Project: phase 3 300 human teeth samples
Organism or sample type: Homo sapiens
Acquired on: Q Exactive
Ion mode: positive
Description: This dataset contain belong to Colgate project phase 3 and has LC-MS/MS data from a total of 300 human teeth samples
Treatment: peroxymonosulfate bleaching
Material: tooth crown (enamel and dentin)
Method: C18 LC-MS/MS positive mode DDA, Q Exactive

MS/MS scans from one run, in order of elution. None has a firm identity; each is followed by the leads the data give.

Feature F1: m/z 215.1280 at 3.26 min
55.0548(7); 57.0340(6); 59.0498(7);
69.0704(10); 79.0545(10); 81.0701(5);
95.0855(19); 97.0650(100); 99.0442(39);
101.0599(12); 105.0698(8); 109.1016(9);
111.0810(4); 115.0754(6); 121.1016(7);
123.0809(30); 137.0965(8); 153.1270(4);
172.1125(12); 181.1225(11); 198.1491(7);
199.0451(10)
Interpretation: Ion C11H19O4+, likely [M+H]+ of C11H18O4; structure open.
Annotated peaks: 55.0548 = C4H7+; 57.0340 = C3H5O+; 59.0498 = C3H7O+; 69.0704 = C5H9+; 79.0545 = C6H7+; 81.0701 = C6H9+; 95.0855 = C7H11+; 97.0650 = C6H9O+; 99.0442 = C5H7O2+; 101.0599 = C5H9O2+; 105.0698 = C8H9+; 109.1016 = C8H13+; 111.0810 = C7H11O+; 115.0754 = C6H11O2+; 121.1016 = C9H13+ (loss of C2H6O4); 137.0965 = C9H13O+ (loss of C2H6O3); 153.1270 = C10H17O+ (loss of CH2O3)

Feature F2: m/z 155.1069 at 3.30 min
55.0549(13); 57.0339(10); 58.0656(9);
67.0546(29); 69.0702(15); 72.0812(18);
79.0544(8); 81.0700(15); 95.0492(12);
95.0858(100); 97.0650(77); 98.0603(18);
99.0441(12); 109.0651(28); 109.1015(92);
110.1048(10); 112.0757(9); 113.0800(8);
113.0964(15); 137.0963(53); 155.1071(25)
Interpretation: Ion C9H15O2+, likely [M+H]+ of C9H14O2; structure open.
Annotated peaks: 55.0549 = C4H7+; 57.0339 = C3H5O+ (loss of C6H10O); 67.0546 = C5H7+ (loss of C4H8O2); 69.0702 = C5H9+ (loss of C4H6O2); 79.0544 = C6H7+ (loss of C3H8O2); 81.0700 = C6H9+ (loss of C3H6O2); 95.0492 = C6H7O+ (loss of C3H8O); 95.0858 = C7H11+ (loss of C2H4O2); 97.0650 = C6H9O+ (loss of C3H6O); 99.0441 = C5H7O2+ (loss of C4H8); 109.0651 = C7H9O+ (loss of C2H6O); 109.1015 = C8H13+ (loss of CH2O2); 113.0964 = C7H13O+ (loss of C2H2O); 137.0963 = C9H13O+ (loss of H2O); 155.1071 = C9H15O2+ precursor

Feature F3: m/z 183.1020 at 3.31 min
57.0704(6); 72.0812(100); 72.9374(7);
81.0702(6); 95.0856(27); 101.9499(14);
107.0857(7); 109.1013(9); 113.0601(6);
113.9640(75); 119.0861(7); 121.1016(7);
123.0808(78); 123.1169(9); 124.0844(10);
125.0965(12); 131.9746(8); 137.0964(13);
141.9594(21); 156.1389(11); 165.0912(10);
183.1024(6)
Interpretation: Ion C10H15O3+, likely [M+H]+ of C10H14O3; structure open. Much of the strong signal is not assigned to this ion.

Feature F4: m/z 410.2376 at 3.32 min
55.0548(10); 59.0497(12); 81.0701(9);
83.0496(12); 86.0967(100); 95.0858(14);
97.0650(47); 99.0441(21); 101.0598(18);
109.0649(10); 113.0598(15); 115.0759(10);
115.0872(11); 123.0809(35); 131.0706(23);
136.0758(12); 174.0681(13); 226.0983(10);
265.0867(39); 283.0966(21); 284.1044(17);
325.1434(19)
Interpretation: Tentative composition C18H36NO9+. This ion alone may not settle the call.
Annotated peaks: 55.0548 = C4H7+; 59.0497 = C3H7O+; 81.0701 = C6H9+; 83.0496 = C5H7O+; 86.0967 = C5H12N+; 95.0858 = C7H11+; 97.0650 = C6H9O+; 99.0441 = C5H7O2+; 101.0598 = C5H9O2+; 109.0649 = C7H9O+; 113.0598 = C6H9O2+; 115.0759 = C6H11O2+; 131.0706 = C6H11O3+; 136.0758 = C8H10NO+; 174.0681 = C11H10O2+•

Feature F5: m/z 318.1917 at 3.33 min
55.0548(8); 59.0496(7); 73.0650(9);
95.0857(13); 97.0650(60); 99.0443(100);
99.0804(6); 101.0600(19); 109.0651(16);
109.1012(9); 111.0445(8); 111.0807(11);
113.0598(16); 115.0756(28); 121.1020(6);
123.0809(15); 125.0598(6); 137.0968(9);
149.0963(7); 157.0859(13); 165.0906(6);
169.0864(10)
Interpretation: Ion C15H28NO6+, likely [M+NH4]+ of C15H24O6; structure open.
Annotated peaks: 55.0548 = C4H7+; 59.0496 = C3H7O+; 73.0650 = C4H9O+; 95.0857 = C7H11+; 97.0650 = C6H9O+; 99.0443 = C5H7O2+; 99.0804 = C6H11O+; 101.0600 = C5H9O2+; 109.0651 = C7H9O+; 109.1012 = C8H13+; 111.0445 = C6H7O2+; 111.0807 = C7H11O+; 113.0598 = C6H9O2+; 115.0756 = C6H11O2+; 121.1020 = C9H13+; 125.0598 = C7H9O2+; 137.0968 = C9H13O+; 149.0963 = C10H13O+; 157.0859 = C8H13O3+; 165.0906 = C10H13O2+; 169.0864 = C9H13O3+
Possible structures for C15H24O6 [M+NH4]+ (probability): CC=COC1C(C2COC(C)(C)O2)OC2OC(C)(C)OC21, p=11%; something else, p=89%

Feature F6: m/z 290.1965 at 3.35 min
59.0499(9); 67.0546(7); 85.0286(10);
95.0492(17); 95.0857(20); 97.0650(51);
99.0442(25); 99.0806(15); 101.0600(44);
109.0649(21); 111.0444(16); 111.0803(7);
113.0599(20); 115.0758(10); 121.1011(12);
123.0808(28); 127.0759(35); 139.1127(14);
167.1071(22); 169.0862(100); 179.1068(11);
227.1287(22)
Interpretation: Ion C14H28NO5+, likely [M+NH4]+ of C14H24O5; structure open.
Annotated peaks: 59.0499 = C3H7O+; 67.0546 = C5H7+; 85.0286 = C4H5O2+; 95.0492 = C6H7O+; 95.0857 = C7H11+; 97.0650 = C6H9O+; 99.0442 = C5H7O2+; 99.0806 = C6H11O+; 101.0600 = C5H9O2+; 109.0649 = C7H9O+; 111.0444 = C6H7O2+; 111.0803 = C7H11O+; 113.0599 = C6H9O2+; 115.0758 = C6H11O2+; 121.1011 = C9H13+; 127.0759 = C7H11O2+; 139.1127 = C9H15O+; 179.1068 = C11H15O2+; 227.1287 = C12H19O4+ (loss of C2H9NO)

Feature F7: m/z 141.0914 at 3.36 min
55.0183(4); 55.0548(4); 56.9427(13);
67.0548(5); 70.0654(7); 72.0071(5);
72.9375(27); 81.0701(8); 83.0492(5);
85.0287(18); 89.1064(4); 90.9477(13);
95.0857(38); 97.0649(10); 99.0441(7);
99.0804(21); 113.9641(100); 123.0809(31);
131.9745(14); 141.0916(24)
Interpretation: Ion C8H13O2+, likely [M+H]+ of C8H12O2; structure open. Much of the strong signal is not assigned to this ion.

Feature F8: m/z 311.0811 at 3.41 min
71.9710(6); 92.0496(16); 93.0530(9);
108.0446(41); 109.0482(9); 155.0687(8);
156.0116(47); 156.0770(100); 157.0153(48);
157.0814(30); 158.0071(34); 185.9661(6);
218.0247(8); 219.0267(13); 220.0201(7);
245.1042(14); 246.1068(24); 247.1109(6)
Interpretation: Likely Sulfadimethoxine, COc1cc(NS(=O)(=O)c2ccc(N)cc2)nc(OC)n1 (C12H14N4O4S, [M+H]+).
Annotated peaks: 92.0496 = C6H6N+ (piece *c1ccc(N)cc1); 108.0446 = C6H6NO+; 156.0116 = C6H6NO2S+ (piece *S(=O)(=O)c1ccc(N)cc1); 156.0770 = C6H10N3O2+ (piece *Nc1cc(OC)nc(OC)n1); 245.1042 = C12H13N4O2+ (loss of H2O2S)
Possible structures for C12H14N4O4S [M+H]+ (probability): Sulfadimethoxine, COc1cc(NS(=O)(=O)c2ccc(N)cc2)nc(OC)n1, p=77%; sulphamoprine, COc1cc(OC)nc(NS(=O)(=O)c2ccc(N)cc2)n1, p=9%; Sulfadoxine, COc1ncnc(NS(=O)(=O)c2ccc(N)cc2)c1OC, p=5%; something else, p=9%

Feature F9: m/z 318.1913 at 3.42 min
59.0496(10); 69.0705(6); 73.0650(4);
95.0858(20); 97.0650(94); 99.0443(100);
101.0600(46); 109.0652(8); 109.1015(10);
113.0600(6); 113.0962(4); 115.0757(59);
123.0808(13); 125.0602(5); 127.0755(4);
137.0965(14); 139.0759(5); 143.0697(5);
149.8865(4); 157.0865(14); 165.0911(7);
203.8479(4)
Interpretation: Ion C15H28NO6+, likely [M+NH4]+ of C15H24O6; structure open.
Annotated peaks: 59.0496 = C3H7O+; 69.0705 = C5H9+; 73.0650 = C4H9O+; 95.0858 = C7H11+; 97.0650 = C6H9O+; 99.0443 = C5H7O2+; 101.0600 = C5H9O2+; 109.0652 = C7H9O+; 109.1015 = C8H13+; 113.0600 = C6H9O2+; 113.0962 = C7H13O+; 115.0757 = C6H11O2+; 125.0602 = C7H9O2+; 127.0755 = C7H11O2+; 137.0965 = C9H13O+; 139.0759 = C8H11O2+; 143.0697 = C7H11O3+; 157.0865 = C8H13O3+; 165.0911 = C10H13O2+
Possible structures for C15H24O6 [M+NH4]+ (probability): CC=COC1C(C2COC(C)(C)O2)OC2OC(C)(C)OC21, p=11%; something else, p=89%

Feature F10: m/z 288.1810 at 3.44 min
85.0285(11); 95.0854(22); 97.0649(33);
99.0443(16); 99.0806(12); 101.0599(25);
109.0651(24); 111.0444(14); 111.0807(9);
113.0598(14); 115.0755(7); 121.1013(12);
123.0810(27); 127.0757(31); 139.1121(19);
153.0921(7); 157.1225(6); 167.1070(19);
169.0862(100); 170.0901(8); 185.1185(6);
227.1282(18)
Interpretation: Ion C14H26NO5+, likely [M+NH4]+ of C14H22O5; structure open.
Annotated peaks: 85.0285 = C4H5O2+; 95.0854 = C7H11+; 97.0649 = C6H9O+; 99.0443 = C5H7O2+; 99.0806 = C6H11O+; 101.0599 = C5H9O2+; 109.0651 = C7H9O+; 111.0444 = C6H7O2+; 111.0807 = C7H11O+; 113.0598 = C6H9O2+; 115.0755 = C6H11O2+; 121.1013 = C9H13+; 127.0757 = C7H11O2+; 139.1121 = C9H15O+; 153.0921 = C9H13O2+; 157.1225 = C9H17O2+; 167.1070 = C10H15O2+; 169.0862 = C9H13O3+; 185.1185 = C10H17O3+; 227.1282 = C12H19O4+ (loss of C2H7NO)

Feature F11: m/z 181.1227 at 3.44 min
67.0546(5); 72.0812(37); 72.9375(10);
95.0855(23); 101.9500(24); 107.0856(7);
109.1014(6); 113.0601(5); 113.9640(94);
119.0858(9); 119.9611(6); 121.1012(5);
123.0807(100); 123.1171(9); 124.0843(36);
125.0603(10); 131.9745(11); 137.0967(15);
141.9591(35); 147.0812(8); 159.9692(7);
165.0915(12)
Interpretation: Composition C11H17O2+; not identified further. A better scan would help confirm this. Much of the strong signal is not assigned to this ion.

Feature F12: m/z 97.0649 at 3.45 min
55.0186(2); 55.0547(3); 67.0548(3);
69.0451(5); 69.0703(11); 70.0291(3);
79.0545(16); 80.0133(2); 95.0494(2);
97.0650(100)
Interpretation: Ion C6H9O+, likely [M+H]+ of C6H8O; structure open.
Annotated peaks: 55.0186 = C3H3O+ (loss of C3H6); 55.0547 = C4H7+ (loss of C2H2O); 67.0548 = C5H7+ (loss of CH2O); 69.0703 = C5H9+ (loss of CO); 79.0545 = C6H7+ (loss of H2O); 97.0650 = C6H9O+ precursor
Possible structures for C6H8O [M+H]+ (probability): 2-cyclohexen-1-one, O=C1C=CCCC1, p=13%; 3-methyl-2-cyclopenten-1-one, CC1=CC(=O)CC1, p=11%; CC1=CCCC1=O, p=6%; something else, p=70%

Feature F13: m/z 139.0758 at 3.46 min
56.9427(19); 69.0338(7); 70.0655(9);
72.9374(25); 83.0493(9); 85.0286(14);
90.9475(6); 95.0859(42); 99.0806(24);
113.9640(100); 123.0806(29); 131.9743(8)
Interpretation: Composition C8H11O2+; not identified further. A better scan would help confirm this. Much of the strong signal is not assigned to this ion.

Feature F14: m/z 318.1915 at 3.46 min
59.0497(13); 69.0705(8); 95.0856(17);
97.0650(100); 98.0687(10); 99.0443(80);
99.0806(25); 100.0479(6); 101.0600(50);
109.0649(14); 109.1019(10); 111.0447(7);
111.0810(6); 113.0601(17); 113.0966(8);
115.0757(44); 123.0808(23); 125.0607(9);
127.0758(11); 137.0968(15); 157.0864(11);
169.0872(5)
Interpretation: Ion C15H28NO6+, likely [M+NH4]+ of C15H24O6; structure open.
Annotated peaks: 59.0497 = C3H7O+; 69.0705 = C5H9+; 95.0856 = C7H11+; 97.0650 = C6H9O+; 99.0443 = C5H7O2+; 99.0806 = C6H11O+; 101.0600 = C5H9O2+; 109.0649 = C7H9O+; 109.1019 = C8H13+; 111.0447 = C6H7O2+; 111.0810 = C7H11O+; 113.0601 = C6H9O2+; 113.0966 = C7H13O+; 115.0757 = C6H11O2+; 125.0607 = C7H9O2+; 127.0758 = C7H11O2+; 137.0968 = C9H13O+; 157.0864 = C8H13O3+; 169.0872 = C9H13O3+
Possible structures for C15H24O6 [M+NH4]+ (probability): CC=COC1C(C2COC(C)(C)O2)OC2OC(C)(C)OC21, p=11%; something else, p=89%

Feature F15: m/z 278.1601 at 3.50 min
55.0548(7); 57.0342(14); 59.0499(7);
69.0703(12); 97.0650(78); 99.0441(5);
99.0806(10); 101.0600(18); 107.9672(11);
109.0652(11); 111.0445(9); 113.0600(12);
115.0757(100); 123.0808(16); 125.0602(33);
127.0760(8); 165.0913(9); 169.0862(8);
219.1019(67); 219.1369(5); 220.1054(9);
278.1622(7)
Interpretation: Ion C12H24NO6+, likely [M+NH4]+ of C12H20O6; structure open.
Annotated peaks: 55.0548 = C4H7+; 57.0342 = C3H5O+; 59.0499 = C3H7O+; 69.0703 = C5H9+; 97.0650 = C6H9O+; 99.0441 = C5H7O2+; 99.0806 = C6H11O+; 101.0600 = C5H9O2+; 109.0652 = C7H9O+; 111.0445 = C6H7O2+; 113.0600 = C6H9O2+; 115.0757 = C6H11O2+; 125.0602 = C7H9O2+; 127.0760 = C7H11O2+; 165.0913 = C10H13O2+; 169.0862 = C9H13O3+; 278.1622 = C12H24NO6+ precursor

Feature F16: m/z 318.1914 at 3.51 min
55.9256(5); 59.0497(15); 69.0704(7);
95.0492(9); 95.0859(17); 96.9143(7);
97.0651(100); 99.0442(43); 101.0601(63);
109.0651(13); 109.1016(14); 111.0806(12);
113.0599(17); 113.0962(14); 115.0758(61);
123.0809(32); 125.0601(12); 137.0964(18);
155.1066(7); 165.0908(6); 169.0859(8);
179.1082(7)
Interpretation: Ion C15H28NO6+, likely [M+NH4]+ of C15H24O6; structure open.
Annotated peaks: 59.0497 = C3H7O+; 69.0704 = C5H9+; 95.0492 = C6H7O+; 95.0859 = C7H11+; 97.0651 = C6H9O+; 99.0442 = C5H7O2+; 101.0601 = C5H9O2+; 109.0651 = C7H9O+; 109.1016 = C8H13+; 111.0806 = C7H11O+; 113.0599 = C6H9O2+; 113.0962 = C7H13O+; 115.0758 = C6H11O2+; 125.0601 = C7H9O2+; 137.0964 = C9H13O+; 155.1066 = C9H15O2+; 165.0908 = C10H13O2+; 169.0859 = C9H13O3+
Possible structures for C15H24O6 [M+NH4]+ (probability): CC=COC1C(C2COC(C)(C)O2)OC2OC(C)(C)OC21, p=11%; something else, p=89%

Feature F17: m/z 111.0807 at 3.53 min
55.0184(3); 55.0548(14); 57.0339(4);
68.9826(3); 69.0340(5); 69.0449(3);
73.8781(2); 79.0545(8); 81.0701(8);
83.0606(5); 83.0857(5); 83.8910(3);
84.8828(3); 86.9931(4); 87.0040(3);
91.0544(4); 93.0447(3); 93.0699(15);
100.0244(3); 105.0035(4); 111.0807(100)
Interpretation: Ion C7H11O+, likely [M+H]+ of C7H10O; structure open.
Annotated peaks: 55.0184 = C3H3O+ (loss of C4H8); 55.0548 = C4H7+ (loss of C3H4O); 57.0339 = C3H5O+ (loss of C4H6); 69.0340 = C4H5O+ (loss of C3H6); 79.0545 = C6H7+ (loss of CH4O); 81.0701 = C6H9+ (loss of CH2O); 83.0857 = C6H11+ (loss of CO); 93.0699 = C7H9+ (loss of H2O); 111.0807 = C7H11O+ precursor
Possible structures (probability): Cyclohexanecarboxylic acid, O=C(O)C1CCCCC1 as [M+H-H2O]+, p=15%; cyclohexylidenemethanone, O=C=C1CCCCC1 as [M+H]+, p=11%; something else, p=74%

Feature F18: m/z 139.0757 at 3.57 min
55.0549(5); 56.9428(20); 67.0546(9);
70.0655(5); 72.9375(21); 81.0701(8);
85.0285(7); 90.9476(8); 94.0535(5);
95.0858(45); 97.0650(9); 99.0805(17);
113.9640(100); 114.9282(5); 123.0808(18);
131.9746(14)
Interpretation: Composition C8H11O2+; not identified further. A better scan would help confirm this. Much of the strong signal is not assigned to this ion.

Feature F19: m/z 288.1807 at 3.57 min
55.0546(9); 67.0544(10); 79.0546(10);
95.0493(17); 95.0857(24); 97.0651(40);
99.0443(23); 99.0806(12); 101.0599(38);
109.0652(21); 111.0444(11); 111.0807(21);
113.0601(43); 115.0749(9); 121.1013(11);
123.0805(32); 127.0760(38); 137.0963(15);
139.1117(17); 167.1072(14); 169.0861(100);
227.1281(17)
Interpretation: Ion C14H26NO5+, likely [M+NH4]+ of C14H22O5; structure open.
Annotated peaks: 55.0546 = C4H7+; 67.0544 = C5H7+; 79.0546 = C6H7+; 95.0493 = C6H7O+; 95.0857 = C7H11+; 97.0651 = C6H9O+; 99.0443 = C5H7O2+; 99.0806 = C6H11O+; 101.0599 = C5H9O2+; 109.0652 = C7H9O+; 111.0444 = C6H7O2+; 111.0807 = C7H11O+; 113.0601 = C6H9O2+; 115.0749 = C6H11O2+; 121.1013 = C9H13+; 127.0760 = C7H11O2+; 137.0963 = C9H13O+; 139.1117 = C9H15O+; 167.1072 = C10H15O2+; 169.0861 = C9H13O3+; 227.1281 = C12H19O4+ (loss of C2H7NO)

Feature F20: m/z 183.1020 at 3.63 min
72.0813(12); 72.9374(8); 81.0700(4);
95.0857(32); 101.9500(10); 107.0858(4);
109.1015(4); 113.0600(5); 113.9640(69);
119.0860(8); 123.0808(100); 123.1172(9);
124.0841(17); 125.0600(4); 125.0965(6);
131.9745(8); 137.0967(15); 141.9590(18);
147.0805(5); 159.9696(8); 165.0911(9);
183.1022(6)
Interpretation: Ion C10H15O3+, likely [M+H]+ of C10H14O3; structure open.
Annotated peaks: 95.0857 = C7H11+ (loss of C3H4O3); 107.0858 = C8H11+ (loss of C2H4O3); 109.1015 = C8H13+ (loss of C2H2O3); 113.0600 = C6H9O2+ (loss of C4H6O); 119.0860 = C9H11+ (loss of CH2O2 + H2O); 125.0600 = C7H9O2+ (loss of C3H6O); 125.0965 = C8H13O+ (loss of C2H2O2); 137.0967 = C9H13O+ (loss of CH2O2); 147.0805 = C10H11O+ (loss of 2 H2O); 165.0911 = C10H13O2+ (loss of H2O); 183.1022 = C10H15O3+ precursor

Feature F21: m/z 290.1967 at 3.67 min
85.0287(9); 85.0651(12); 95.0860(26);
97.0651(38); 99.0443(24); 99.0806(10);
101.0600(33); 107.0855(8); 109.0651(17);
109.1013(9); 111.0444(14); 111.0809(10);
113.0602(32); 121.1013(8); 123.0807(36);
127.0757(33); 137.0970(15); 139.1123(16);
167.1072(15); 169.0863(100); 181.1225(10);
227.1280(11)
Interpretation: Ion C14H28NO5+, likely [M+NH4]+ of C14H24O5; structure open.
Annotated peaks: 85.0287 = C4H5O2+; 85.0651 = C5H9O+; 95.0860 = C7H11+; 97.0651 = C6H9O+; 99.0443 = C5H7O2+; 99.0806 = C6H11O+; 101.0600 = C5H9O2+; 107.0855 = C8H11+; 109.0651 = C7H9O+; 109.1013 = C8H13+; 111.0444 = C6H7O2+; 111.0809 = C7H11O+; 113.0602 = C6H9O2+; 121.1013 = C9H13+; 127.0757 = C7H11O2+; 137.0970 = C9H13O+; 139.1123 = C9H15O+; 181.1225 = C11H17O2+; 227.1280 = C12H19O4+ (loss of C2H9NO)

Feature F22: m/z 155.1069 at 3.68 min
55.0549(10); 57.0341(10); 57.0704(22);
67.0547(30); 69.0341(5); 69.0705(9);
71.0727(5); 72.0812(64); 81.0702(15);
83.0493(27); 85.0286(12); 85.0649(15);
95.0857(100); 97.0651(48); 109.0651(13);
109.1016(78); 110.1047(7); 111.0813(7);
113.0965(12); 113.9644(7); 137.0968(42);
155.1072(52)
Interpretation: Ion C9H15O2+, likely [M+H]+ of C9H14O2; structure open.
Annotated peaks: 55.0549 = C4H7+; 57.0341 = C3H5O+ (loss of C6H10O); 57.0704 = C4H9+ (loss of C5H6O2); 67.0547 = C5H7+ (loss of C4H8O2); 69.0341 = C4H5O+ (loss of C5H10O); 69.0705 = C5H9+ (loss of C4H6O2); 81.0702 = C6H9+ (loss of C3H6O2); 83.0493 = C5H7O+ (loss of C4H8O); 85.0286 = C4H5O2+ (loss of C5H10); 85.0649 = C5H9O+ (loss of C4H6O); 95.0857 = C7H11+ (loss of C2H4O2); 97.0651 = C6H9O+ (loss of C3H6O); 109.0651 = C7H9O+ (loss of C2H6O); 109.1016 = C8H13+ (loss of CH2O2); 111.0813 = C7H11O+ (loss of C2H4O); 113.0965 = C7H13O+ (loss of C2H2O); 137.0968 = C9H13O+ (loss of H2O); 155.1072 = C9H15O2+ precursor
